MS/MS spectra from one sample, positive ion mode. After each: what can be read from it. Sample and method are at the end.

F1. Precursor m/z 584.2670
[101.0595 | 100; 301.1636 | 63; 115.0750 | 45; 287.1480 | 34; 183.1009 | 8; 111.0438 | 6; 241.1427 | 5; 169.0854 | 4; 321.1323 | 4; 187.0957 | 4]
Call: Candidate ion formulas, none certain: C28H42NO12+ (score 0.72, explains 97%). If right, neutral C28H38O12, [M+NH4]+. Fragments with one fitting formula: 115.0750 C6H11O2+, 111.0438 C6H7O2+, 101.0595 C5H9O2+. Retention time: 478 s.

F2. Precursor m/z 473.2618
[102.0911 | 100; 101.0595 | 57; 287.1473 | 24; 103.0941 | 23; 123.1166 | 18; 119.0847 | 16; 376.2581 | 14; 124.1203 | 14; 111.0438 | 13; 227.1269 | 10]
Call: Fragments with one fitting formula: 123.1166 C9H15+, 119.0847 C9H11+, 111.0438 C6H7O2+, 102.0911 C5H12NO+, 101.0595 C5H9O2+. Retention time: 487 s.

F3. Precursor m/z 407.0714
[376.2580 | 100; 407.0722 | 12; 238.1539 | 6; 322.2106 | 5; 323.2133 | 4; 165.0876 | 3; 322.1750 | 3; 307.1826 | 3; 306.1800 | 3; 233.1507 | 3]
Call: Ion formula probably C20H16NaO8+. This ion alone may not settle the call. Some main peaks are unassigned, so the spectrum may be mixed. Retention time: 489 s.

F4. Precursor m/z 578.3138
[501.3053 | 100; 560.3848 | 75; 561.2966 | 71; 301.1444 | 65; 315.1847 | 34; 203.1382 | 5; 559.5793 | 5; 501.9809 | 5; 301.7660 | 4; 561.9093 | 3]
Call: Ion formula C27H48NO12+; adduct and structure open. A better scan would help confirm this. Retention time: 491 s.

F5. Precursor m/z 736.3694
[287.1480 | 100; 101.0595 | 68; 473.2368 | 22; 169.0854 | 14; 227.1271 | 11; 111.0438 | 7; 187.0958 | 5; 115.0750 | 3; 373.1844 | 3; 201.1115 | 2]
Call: Candidate ion formulas, none certain: C34H58NO16+ (score 0.29, explains 100%). Fragments with one fitting formula: 111.0438 C6H7O2+, 101.0595 C5H9O2+. Retention time: 495 s.

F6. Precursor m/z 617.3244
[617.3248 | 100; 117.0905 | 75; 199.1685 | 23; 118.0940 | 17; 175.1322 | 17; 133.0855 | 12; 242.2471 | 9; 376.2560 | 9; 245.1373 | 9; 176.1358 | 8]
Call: Ion formula probably C32H50NaO10+. This ion alone may not settle the call. Estimated probability 0.65. Retention time: 498 s.

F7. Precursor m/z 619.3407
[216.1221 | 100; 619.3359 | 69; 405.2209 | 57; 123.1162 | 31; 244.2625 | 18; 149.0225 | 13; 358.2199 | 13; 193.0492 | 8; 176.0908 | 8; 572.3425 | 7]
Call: Candidate ion formulas, none certain: C29H51N2O12+ (score 0.15, explains 87%). Fragments with one fitting formula: 123.1162 C9H15+. Retention time: 499 s.

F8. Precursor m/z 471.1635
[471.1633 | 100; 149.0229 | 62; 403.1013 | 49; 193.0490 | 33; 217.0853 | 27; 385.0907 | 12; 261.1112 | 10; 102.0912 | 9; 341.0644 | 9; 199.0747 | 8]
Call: Fragment formulas: 403.1013 C20H19O9+, 149.0229 C8H5O3+. Ion formula probably C25H27O9+. Estimated probability 0.54. Retention time: 512 s.
Structure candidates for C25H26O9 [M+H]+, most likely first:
O=C1OCCCCCOC(=O)c2ccc(cc2)C(=O)OCCOCCOC(=O)c2ccc1cc2 (in silico), p=0.09
CC1(C)COC(=O)c2ccc(cc2)C(=O)OCCOCCOC(=O)c2ccc(cc2)C(=O)OC1 (in silico), p=0.03
none of these, p=0.88

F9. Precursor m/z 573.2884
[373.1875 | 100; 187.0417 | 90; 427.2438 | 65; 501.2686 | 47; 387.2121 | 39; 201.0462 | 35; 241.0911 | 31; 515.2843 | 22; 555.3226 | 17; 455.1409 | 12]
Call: Ion formula C28H45O12+; adduct and structure open. A better scan would help confirm this. Retention time: 519 s.

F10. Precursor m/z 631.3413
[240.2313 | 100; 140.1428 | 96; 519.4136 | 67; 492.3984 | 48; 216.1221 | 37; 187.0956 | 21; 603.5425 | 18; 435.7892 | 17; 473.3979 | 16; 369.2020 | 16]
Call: Fragments with one fitting formula: 140.1428 C9H18N+. Retention time: 519 s.

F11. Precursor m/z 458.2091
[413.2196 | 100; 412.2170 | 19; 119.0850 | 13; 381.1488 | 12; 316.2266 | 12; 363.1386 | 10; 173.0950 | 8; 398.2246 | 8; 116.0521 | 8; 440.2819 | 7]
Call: Ion formula probably C24H32N3O4S+. This ion alone may not settle the call. Retention time: 520 s.

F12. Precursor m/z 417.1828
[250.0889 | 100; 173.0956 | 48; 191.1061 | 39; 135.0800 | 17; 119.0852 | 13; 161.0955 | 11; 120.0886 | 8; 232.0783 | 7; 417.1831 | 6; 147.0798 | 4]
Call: Likely formula C22H25NO4S ([M+NH4]+, ion C22H29N2O4S+). Estimated probability 0.82. Retention time: 523 s.

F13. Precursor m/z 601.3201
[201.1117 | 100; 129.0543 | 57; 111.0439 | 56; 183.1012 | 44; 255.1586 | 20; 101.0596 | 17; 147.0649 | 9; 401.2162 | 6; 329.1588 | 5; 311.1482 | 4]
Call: Main product ions: 201.1117 C10H17O4+, 129.0543 C6H9O3+. Tentatively (AA-BD)3 cyclic, O=C1CCCCC(=O)OCCCCOC(=O)CCCCC(=O)OCCCCOC(=O)CCCCC(=O)OCCCCO1 (C30H48O12, [M+H]+). Estimated probability 0.57. Retention time: 525 s.
Structure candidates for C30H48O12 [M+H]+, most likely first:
(AA-BD)3 cyclic, O=C1CCCCC(=O)OCCCCOC(=O)CCCCC(=O)OCCCCOC(=O)CCCCC(=O)OCCCCO1, p=0.57
none of these, p=0.43

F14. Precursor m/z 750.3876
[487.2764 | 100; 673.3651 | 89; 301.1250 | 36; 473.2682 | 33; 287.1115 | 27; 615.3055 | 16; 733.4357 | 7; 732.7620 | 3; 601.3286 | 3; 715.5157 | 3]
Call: Ion formula C35H60NO16+; adduct and structure open. A better scan would help confirm this. Estimated probability 0.92. Retention time: 529 s.

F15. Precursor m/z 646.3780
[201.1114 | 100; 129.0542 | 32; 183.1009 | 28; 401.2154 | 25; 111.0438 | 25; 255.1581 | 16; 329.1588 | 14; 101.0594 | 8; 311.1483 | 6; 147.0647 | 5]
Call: Ion formula probably C32H56NO12+. Estimated probability 0.65. Retention time: 529 s.
Structure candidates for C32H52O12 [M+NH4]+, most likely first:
O=C1CCCCCCC(=O)OCCCCOC(=O)CCCCC(=O)OCCCCOC(=O)CCCCC(=O)OCCCCO1 (in silico), p=0.10
none of these, p=0.90

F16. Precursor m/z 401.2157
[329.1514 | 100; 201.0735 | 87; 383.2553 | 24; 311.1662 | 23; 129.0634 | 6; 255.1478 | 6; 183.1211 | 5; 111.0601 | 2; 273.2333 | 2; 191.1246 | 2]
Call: Ion formula C20H33O8+; adduct and structure open. A better scan would help confirm this. Some main peaks are unassigned, so the spectrum may be mixed. Retention time: 530 s.

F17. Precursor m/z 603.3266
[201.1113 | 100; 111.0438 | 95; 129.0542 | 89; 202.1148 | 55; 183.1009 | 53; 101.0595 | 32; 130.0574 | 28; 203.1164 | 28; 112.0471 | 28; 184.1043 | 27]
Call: Fragments with one fitting formula: 129.0542 C6H9O3+, 111.0438 C6H7O2+, 101.0595 C5H9O2+. Retention time: 534 s.

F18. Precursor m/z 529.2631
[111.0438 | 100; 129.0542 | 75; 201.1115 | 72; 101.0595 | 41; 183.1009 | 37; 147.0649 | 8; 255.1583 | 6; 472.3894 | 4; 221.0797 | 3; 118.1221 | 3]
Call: Candidate ion formulas, none certain: C27H37N4O7+ (score 0.10, explains 93%). Fragments with one fitting formula: 147.0649 C6H11O4+, 129.0542 C6H9O3+, 111.0438 C6H7O2+, 101.0595 C5H9O2+. Retention time: 536 s.

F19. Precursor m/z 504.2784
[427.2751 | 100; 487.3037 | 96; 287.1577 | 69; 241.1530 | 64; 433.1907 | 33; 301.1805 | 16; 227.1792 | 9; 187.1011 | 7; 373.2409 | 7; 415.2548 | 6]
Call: Ion formula probably C24H42NO10+. A better scan would help confirm this. Retention time: 542 s.

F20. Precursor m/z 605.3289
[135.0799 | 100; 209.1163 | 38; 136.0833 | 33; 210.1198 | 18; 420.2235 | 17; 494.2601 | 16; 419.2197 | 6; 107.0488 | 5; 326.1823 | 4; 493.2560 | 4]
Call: Fragments with one fitting formula: 135.0799 C9H11O+, 107.0488 C7H7O+. Retention time: 542 s.

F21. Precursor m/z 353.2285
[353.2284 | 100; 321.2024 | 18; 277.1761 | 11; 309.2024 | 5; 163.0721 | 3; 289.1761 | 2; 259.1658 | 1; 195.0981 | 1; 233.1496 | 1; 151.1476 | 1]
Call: Candidate ion formulas, none certain: C18H34NaO5+ (score 0.21, explains 100%). Precursor loses CH4O to 321.2024. Retention time: 543 s.

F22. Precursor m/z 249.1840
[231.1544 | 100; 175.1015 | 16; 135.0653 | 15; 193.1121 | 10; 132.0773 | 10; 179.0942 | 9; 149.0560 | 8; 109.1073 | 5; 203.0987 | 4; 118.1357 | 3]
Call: Ion formula probably C16H25O2+. A better scan would help confirm this. Some main peaks are unassigned, so the spectrum may be mixed. Retention time: 550 s.

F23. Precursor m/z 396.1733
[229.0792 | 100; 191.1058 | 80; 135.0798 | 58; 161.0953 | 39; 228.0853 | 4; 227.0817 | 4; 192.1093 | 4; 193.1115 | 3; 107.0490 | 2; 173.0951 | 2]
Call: Ion formula probably C21H29ClNO4+. What was isolated is the M+2 isotope of that ion. Estimated probability 0.63. Retention time: 550 s.

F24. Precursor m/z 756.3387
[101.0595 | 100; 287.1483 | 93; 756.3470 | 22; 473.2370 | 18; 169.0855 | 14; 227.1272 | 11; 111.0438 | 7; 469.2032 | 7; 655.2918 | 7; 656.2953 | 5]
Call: Candidate ion formulas, none certain: C29H59NO19P+ (score 0.28, explains 97%). Fragments with one fitting formula: 111.0438 C6H7O2+, 101.0595 C5H9O2+. Retention time: 551 s.

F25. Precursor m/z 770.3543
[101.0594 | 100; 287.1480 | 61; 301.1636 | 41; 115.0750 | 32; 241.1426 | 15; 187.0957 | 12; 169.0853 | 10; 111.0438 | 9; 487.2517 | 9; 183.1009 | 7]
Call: Ion formula probably C37H56NO16+. Estimated probability 0.51. Retention time: 556 s.

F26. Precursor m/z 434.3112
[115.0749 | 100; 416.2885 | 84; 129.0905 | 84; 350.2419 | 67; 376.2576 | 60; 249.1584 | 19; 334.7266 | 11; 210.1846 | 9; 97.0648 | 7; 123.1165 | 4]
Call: Fragments with one fitting formula: 129.0905 C7H13O2+, 115.0749 C6H11O2+, 97.0648 C6H9O+. Retention time: 562 s.

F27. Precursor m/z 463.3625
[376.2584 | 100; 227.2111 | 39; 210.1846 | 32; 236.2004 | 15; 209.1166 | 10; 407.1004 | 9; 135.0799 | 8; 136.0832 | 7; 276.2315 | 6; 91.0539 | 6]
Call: Candidate ion formulas, none certain: C26H47N4O3+ (score 0.46, explains 75%). Fragments with one fitting formula: 135.0799 C9H11O+, 91.0539 C7H7+. Retention time: 569 s.

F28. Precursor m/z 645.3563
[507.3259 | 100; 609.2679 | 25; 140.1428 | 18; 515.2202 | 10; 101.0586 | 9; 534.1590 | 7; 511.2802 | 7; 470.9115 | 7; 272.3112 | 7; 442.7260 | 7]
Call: Fragments with one fitting formula: 140.1428 C9H18N+. Retention time: 570 s.

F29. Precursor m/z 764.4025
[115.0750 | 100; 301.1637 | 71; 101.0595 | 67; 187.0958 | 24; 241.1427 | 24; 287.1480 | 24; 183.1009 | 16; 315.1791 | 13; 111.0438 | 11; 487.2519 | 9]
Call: Ion formula probably C36H62NO16+. Estimated probability 0.69. Retention time: 575 s.

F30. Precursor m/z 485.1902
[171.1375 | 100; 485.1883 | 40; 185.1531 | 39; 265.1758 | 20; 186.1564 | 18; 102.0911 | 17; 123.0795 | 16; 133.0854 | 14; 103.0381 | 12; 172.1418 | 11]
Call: Ion formula probably C25H29N2O8+. This ion alone may not settle the call. Estimated probability 0.58. Retention time: 581 s.

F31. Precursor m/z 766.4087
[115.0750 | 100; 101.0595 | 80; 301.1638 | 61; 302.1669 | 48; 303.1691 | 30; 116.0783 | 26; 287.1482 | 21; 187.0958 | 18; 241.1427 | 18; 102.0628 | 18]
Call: Fragments with one fitting formula: 115.0750 C6H11O2+, 101.0595 C5H9O2+. Retention time: 585 s.

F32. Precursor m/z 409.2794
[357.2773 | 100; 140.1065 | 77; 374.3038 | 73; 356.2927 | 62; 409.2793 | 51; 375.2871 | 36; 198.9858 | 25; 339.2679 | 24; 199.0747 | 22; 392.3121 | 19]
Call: Fragments with one fitting formula: 140.1065 C8H14NO+. Retention time: 589 s.

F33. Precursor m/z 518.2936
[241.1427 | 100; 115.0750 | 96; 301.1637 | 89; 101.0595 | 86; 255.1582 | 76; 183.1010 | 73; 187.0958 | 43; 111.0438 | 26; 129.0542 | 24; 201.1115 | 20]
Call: Assigned ions: 241.1427 C13H21O4+, 115.0750 C6H11O2+. Likely formula C25H40O10 ([M+NH4]+, ion C25H44NO10+). Estimated probability 0.73. Retention time: 594 s.

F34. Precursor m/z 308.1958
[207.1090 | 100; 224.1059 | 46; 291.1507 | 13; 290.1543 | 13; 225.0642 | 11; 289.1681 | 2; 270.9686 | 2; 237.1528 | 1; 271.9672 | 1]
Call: Ion formula probably C16H26N3O3+. A better scan would help confirm this. Some main peaks are unassigned, so the spectrum may be mixed. Retention time: 596 s.

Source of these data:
Species: Homo sapiens
Acquired on: LTQ Orbitrap Velos
Material: primary lung fibroblasts
Time: 0 h
Method: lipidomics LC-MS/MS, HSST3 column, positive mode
Treatment: icMERS-CoV infection
Study: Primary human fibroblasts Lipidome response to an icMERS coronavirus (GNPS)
